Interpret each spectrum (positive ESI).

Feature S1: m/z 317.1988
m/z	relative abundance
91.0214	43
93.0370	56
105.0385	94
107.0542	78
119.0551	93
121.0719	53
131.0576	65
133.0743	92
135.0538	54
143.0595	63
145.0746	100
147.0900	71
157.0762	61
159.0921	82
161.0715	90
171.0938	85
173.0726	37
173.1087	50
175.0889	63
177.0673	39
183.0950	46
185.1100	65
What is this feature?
Small ions: 157.0762 C10H9N2+. Retention time: 136 s.

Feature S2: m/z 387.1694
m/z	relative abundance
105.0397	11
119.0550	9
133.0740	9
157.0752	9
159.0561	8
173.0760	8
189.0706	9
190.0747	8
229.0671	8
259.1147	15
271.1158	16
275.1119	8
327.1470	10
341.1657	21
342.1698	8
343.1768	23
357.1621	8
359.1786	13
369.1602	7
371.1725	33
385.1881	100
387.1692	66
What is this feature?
Mass differences fit C2H4O2 to 327.1470. Retention time: 139 s.

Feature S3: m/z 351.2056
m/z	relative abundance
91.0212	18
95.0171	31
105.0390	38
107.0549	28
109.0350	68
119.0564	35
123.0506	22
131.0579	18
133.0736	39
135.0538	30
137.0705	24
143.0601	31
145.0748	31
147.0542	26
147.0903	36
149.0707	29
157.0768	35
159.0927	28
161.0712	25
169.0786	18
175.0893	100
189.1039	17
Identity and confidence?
Small ions: 143.0601 C9H7N2+. Retention time: 140 s.

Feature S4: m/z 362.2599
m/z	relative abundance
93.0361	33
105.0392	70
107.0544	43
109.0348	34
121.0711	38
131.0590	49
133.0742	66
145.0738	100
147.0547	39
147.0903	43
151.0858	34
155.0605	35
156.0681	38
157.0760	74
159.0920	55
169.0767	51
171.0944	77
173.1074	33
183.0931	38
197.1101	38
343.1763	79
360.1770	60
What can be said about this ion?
Small ions: 173.1074 C11H13N2+, 169.0767 C11H9N2+, 157.0760 C10H9N2+. Retention time: 142 s.

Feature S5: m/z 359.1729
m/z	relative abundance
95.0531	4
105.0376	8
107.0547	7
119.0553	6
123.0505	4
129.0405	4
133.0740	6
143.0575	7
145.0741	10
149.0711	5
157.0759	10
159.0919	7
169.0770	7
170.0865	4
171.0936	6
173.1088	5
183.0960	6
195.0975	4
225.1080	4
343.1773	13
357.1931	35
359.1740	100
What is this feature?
Small ions: 157.0759 C10H9N2+. Retention time: 143 s.

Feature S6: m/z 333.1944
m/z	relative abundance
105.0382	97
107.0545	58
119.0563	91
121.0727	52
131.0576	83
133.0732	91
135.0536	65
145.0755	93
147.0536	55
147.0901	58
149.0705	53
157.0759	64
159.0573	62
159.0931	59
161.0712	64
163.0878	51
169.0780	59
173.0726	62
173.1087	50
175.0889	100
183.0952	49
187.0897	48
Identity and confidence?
Small ions: 157.0759 C10H9N2+, 145.0755 C9H9N2+. Retention time: 145 s.

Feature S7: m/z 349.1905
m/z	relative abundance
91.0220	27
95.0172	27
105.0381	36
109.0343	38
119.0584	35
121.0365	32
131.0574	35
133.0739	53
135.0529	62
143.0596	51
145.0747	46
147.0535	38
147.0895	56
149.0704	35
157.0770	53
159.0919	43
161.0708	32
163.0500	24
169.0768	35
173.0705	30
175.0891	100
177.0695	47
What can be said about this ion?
Unknown. Retention time: 146 s.

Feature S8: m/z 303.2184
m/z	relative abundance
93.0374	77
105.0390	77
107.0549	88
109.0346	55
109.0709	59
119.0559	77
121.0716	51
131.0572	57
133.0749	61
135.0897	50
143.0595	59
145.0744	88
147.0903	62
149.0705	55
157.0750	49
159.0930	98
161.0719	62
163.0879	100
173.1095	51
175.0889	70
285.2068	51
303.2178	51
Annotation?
Mass differences fit H2O to 285.2068. Retention time: 152 s.

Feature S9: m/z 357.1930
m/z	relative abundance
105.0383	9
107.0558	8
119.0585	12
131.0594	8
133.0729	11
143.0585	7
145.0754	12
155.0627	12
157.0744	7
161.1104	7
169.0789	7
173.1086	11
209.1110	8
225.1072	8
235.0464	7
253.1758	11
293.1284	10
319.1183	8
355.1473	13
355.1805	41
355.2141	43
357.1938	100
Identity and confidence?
Small ions: 145.0754 C9H9N2+. Retention time: 155 s.

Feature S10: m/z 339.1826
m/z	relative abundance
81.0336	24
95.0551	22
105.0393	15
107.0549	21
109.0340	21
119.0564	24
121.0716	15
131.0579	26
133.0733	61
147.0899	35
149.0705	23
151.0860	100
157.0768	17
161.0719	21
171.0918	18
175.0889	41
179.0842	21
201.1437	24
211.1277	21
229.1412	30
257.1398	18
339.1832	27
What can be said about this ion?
Small ions: 171.0918 C11H11N2+, 81.0336 C5H5O+. Retention time: 155 s.

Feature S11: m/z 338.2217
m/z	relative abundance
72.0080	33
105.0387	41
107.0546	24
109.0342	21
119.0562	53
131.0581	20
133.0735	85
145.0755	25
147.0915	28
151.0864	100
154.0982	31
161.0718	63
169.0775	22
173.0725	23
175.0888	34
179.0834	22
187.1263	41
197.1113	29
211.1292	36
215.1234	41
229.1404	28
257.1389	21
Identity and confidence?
Small ions: 151.0864 C8H11N2O+, 145.0755 C9H9N2+, 72.0080 C2H2NO2+. Retention time: 160 s.

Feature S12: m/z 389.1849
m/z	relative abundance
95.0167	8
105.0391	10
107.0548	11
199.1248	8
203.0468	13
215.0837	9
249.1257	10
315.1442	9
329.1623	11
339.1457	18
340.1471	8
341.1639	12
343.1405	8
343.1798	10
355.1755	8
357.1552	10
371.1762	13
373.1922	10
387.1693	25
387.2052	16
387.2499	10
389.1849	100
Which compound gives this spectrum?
Mass differences fit CH2O2 to 343.1798, C2H4O2 to 329.1623. Retention time: 163 s.

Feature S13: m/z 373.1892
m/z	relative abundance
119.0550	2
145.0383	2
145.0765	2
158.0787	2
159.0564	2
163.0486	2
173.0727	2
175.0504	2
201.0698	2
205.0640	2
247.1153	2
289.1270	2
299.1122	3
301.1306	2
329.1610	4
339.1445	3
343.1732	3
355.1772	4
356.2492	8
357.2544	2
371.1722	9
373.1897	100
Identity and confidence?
Mass differences fit H2O to 355.1772. Small ions: 145.0765 C9H9N2+. Retention time: 168 s.

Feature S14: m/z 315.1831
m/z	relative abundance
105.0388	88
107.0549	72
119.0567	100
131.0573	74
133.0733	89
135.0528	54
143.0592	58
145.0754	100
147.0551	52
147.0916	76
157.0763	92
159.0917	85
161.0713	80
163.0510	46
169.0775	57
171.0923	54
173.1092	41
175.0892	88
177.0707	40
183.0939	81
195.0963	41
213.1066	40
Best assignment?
Small ions: 171.0923 C11H11N2+, 157.0763 C10H9N2+, 145.0754 C9H9N2+. Retention time: 172 s.

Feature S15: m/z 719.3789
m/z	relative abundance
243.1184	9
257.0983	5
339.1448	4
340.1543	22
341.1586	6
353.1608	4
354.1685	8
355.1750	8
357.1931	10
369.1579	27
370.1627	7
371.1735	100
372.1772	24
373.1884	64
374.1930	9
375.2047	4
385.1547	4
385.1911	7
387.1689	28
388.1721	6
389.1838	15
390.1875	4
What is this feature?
Ranked ion formulas (unconfirmed): C34H59N2O12S+, score 0.24. Retention time: 173 s.

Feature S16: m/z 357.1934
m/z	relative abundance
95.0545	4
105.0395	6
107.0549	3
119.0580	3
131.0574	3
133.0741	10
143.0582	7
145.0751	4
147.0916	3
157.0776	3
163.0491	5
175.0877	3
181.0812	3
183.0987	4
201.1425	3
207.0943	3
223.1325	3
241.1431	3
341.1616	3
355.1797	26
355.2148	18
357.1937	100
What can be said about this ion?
Not annotated. Retention time: 176 s.

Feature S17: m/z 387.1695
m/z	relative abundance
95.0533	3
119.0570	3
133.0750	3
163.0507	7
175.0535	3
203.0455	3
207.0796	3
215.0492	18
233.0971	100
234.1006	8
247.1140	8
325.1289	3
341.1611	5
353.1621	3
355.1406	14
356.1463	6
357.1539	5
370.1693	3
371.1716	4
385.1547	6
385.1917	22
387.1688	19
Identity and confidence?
Ranked ion formulas (unconfirmed): C17H28N2O6P+, score 0.13. Retention time: 180 s.

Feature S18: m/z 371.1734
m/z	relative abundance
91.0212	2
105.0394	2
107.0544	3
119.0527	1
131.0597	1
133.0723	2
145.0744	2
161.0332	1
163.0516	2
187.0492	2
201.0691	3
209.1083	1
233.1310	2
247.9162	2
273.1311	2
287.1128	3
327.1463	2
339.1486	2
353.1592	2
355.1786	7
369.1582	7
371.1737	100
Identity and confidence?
Unassigned. Retention time: 181 s.

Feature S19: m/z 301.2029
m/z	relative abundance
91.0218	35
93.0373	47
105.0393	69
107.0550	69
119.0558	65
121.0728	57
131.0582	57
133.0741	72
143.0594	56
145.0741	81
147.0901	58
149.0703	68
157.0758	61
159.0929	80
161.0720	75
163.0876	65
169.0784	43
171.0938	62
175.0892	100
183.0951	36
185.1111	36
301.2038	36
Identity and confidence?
Small ions: 157.0758 C10H9N2+. Retention time: 182 s.

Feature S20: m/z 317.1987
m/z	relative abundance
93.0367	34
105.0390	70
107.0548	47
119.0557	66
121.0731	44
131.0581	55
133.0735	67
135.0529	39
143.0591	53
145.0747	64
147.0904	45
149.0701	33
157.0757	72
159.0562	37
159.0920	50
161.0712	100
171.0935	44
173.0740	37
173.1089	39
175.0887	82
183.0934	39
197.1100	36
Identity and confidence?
Small ions: 157.0757 C10H9N2+. Retention time: 182 s.

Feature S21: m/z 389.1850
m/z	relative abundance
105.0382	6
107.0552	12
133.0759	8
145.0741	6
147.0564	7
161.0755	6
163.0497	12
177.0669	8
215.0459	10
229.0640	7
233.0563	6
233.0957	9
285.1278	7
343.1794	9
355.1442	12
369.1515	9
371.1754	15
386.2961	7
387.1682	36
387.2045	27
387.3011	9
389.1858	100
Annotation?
Mass differences fit CH2O2 to 343.1794. Retention time: 185 s.

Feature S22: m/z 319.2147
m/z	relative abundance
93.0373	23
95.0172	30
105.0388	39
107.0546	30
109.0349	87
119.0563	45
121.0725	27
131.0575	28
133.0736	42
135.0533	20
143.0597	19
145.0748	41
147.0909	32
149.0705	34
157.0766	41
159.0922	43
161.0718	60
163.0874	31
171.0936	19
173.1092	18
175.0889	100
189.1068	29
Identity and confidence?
Small ions: 157.0766 C10H9N2+. Retention time: 188 s.

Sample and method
Organism or sample type: Sarcophyton glaucum
MS platform: maXis
Genotype: clade D
Extract: dichloromethane-methanol (1:1)
Method: C18 reverse phase, ESI positive, maXis
Material: soft coral tissue, dried
Latitude and longitude as deposited: 7.27 N, 134.53 E
Project: Sarcophyton coral samples from Palau
